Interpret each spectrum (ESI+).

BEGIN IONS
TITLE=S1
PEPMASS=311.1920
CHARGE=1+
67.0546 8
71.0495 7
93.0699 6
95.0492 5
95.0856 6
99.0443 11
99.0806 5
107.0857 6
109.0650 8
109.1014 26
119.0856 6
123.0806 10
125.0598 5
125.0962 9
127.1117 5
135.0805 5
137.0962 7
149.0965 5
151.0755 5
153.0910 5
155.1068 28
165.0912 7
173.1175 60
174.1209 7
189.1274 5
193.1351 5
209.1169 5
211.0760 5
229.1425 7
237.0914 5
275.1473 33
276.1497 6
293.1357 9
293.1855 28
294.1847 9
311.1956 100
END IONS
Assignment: Fragments with one fitting formula: 109.1014 C8H13+, 107.0857 C8H11+, 95.0856 C7H11+, 93.0699 C7H9+, 71.0495 C4H7O+, 67.0546 C5H7+. Eluted at 2.1 min.

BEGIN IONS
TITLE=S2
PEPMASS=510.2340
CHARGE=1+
85.0286 6 C4H5O2+
199.0755 7 C13H11O2+
211.0755 36 C14H11O2+
212.0790 6
223.0759 3
225.0913 8 C15H13O2+
231.1170 3
235.0754 14 C16H11O2+
236.0813 4
237.0911 35 C16H13O2+
238.0946 6
248.0831 3
249.0908 15 C17H13O2+
249.1273 5 C18H17O+
250.0944 3
251.1066 5 C17H15O2+
253.0858 47 C16H13O3+
253.1221 13 C17H17O2+
254.0892 9
254.1256 3
259.1117 15 C19H15O+
260.1147 4
262.0987 3
267.1373 6 C18H19O2+
271.0958 2
277.1221 81 C19H17O2+
278.1254 16
283.1071 3
295.1325 100
296.1359 22
313.1430 35 C19H21O4+
314.1466 8
447.3481 3
END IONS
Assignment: C25H36NO10+; most likely C25H32O10 as [M+NH4]+. No structure assigned. Estimated probability 1.00. Eluted at 2.1 min.

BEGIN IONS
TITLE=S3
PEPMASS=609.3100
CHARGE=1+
85.0284 1
87.0442 5 C4H7O2+
89.0599 20 C4H9O2+
90.0631 1
99.0440 1
115.0556 1
126.0202 1
133.0860 13 C6H13O3+
134.0891 1
137.0597 1 C8H9O2+
177.1125 3 C8H17O4+
178.1167 1
181.0503 1
309.1659 1
323.1456 1
324.1522 1
325.2019 1
472.1742 1
525.6420 1
609.3099 100 C26H50NaO14+ precursor
END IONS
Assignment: C26H50NaO14+; most likely C26H50O14 as [M+Na]+. No structure assigned. Another ion of the same compound would help confirm this. Estimated probability 0.81. Eluted at 2.1 min.

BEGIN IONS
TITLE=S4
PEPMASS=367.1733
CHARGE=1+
69.0339 3 C4H5O+
71.0495 2 C4H7O+
81.0702 2 C6H9+
87.0440 2 C4H7O2+
89.0599 3 C4H9O2+
93.0700 2 C7H9+
95.0492 3 C6H7O+
95.0856 2 C7H11+
97.0648 2 C6H9O+
97.1012 2 C7H13+
99.0442 7 C5H7O2+
99.0803 2 C6H11O+
107.0857 2 C8H11+
109.0286 3 C6H5O2+
109.0649 3 C7H9O+
109.1012 2 C8H13+
119.0858 1 C9H11+
123.0805 2 C8H11O+
123.1170 3 C9H15+
125.0962 5 C8H13O+
127.0391 4 C6H7O3+
135.0804 2 C9H11O+
137.0964 2 C9H13O+
153.0912 2 C9H13O2+
165.0908 1 C10H13O2+
171.1016 2 C9H15O3+
189.1123 9 C9H17O4+
195.1019 2 C11H15O3+
207.1008 2 C12H15O3+
297.1328 2
315.1434 2
333.1561 2
349.1628 5 C17H26NaO6+ (loss of H2O)
349.2043 3
350.1653 2
367.1725 100 C17H28NaO7+ precursor
END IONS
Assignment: Ion formula probably C17H28NaO7+. Estimated probability 0.61. Eluted at 2.1 min.

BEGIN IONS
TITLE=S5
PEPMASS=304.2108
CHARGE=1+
58.0418 6
60.0813 5 C3H10N+
71.0495 5 C4H7O+
73.0287 23 C3H5O2+
80.0547 19
81.0702 4 C6H9+
85.0286 36 C4H5O2+
87.0442 8 C4H7O2+
89.0598 100 C4H9O2+
95.0493 4 C6H7O+
95.0856 5 C7H11+
97.0648 5 C6H9O+
99.0441 14 C5H7O2+
101.0598 8 C5H9O2+
102.0677 13
107.0856 6 C8H11+
109.0649 6 C7H9O+
123.0805 5 C8H11O+
124.0809 6
125.0599 7 C7H9O2+
125.0961 11 C8H13O+
127.0755 9 C7H11O2+
133.0860 44 C6H13O3+
137.0600 6 C8H9O2+
143.1068 4 C8H15O2+
163.1122 6 C11H15O+
176.1183 6
177.1122 10 C8H17O4+
209.1171 4 C12H17O3+ (loss of C3H13NO2)
223.1330 4 C13H19O3+ (loss of C2H11NO2)
233.1176 4
249.1848 4
251.1276 11
268.1627 4
269.1378 8
304.2125 23 C15H30NO5+ precursor
END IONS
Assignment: Ion formula probably C15H30NO5+. This scan alone may not settle the call. Estimated probability 0.84. Eluted at 2.1 min.

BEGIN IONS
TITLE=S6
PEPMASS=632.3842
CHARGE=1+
69.0339 13 C4H5O+
73.0288 5 C3H5O2+
73.0652 3
81.0338 2
83.0494 8 C5H7O+
87.0443 37 C4H7O2+
89.0599 100 C4H9O2+
90.0631 5
95.0492 3
99.0442 34 C5H7O2+
103.0391 9 C4H7O3+
107.0705 3
111.0442 16 C6H7O2+
113.0597 3
117.0912 2
125.0599 8 C7H9O2+
129.0545 3
131.0705 5 C6H11O3+
133.0861 52 C6H13O3+
134.0893 4
137.0598 3
155.0705 19 C8H11O3+
173.0812 6 C8H13O4+
175.0967 2
177.1124 9 C8H17O4+
181.0499 5 C9H9O4+
195.1229 3
199.0977 3
243.1230 2
261.1338 2
447.3460 4
END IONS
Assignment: Ion formula probably C28H58NO14+. Estimated probability 0.59. Eluted at 2.1 min.

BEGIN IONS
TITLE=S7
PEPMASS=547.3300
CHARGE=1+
73.0651 2
87.0442 11 C4H7O2+
89.0598 100 C4H9O2+ from *CCOCCO
90.0631 4
103.0390 6 C4H7O3+
131.0703 3
133.0860 53 C6H13O3+ from *CCOCCOCCO
134.0894 3
177.1123 11 C8H17O4+ from *CCOCCOCCOCCO
END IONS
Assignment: Likely dodecaethylene glycol, OCCOCCOCCOCCOCCOCCOCCOCCOCCOCCOCCOCCO (C24H50O13, [M+H]+). Class: Organooxygen compounds. Estimated probability 0.84. Eluted at 2.1 min.
Candidates for C24H50O13 [M+H]+, with the chance of each: dodecaethylene glycol, OCCOCCOCCOCCOCCOCCOCCOCCOCCOCCOCCOCCO: 84% | other: 16%

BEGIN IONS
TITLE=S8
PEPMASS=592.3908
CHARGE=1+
87.0442 11 C4H7O2+
89.0599 100 C4H9O2+
90.0631 4
131.0704 3
133.0860 59 C6H13O3+
134.0894 4
177.1123 15 C8H17O4+
447.3474 3
547.3337 3
END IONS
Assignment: C26H58NO13+; most likely C26H54O13 as [M+NH4]+. No structure assigned. Class: Organooxygen compounds. Estimated probability 0.77. Eluted at 2.1 min.
Candidates for C26H54O13 [M+NH4]+, with the chance of each: CCOCCOCCOCCOCCOCCOCCOCCOCCOCCOCCOCCOCCO: 43% | OCCOCCOCCOCCOCCOCCCCOCCOCCOCCOCCOCCOCCO: 5% | other: 52%

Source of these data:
Source: Homo sapiens
Acquired on: Q Exactive
This injection: time: day 5; extract: ethanol-water (9:1); method: C18 reverse phase, positive ESI, Q Exactive; material: feces
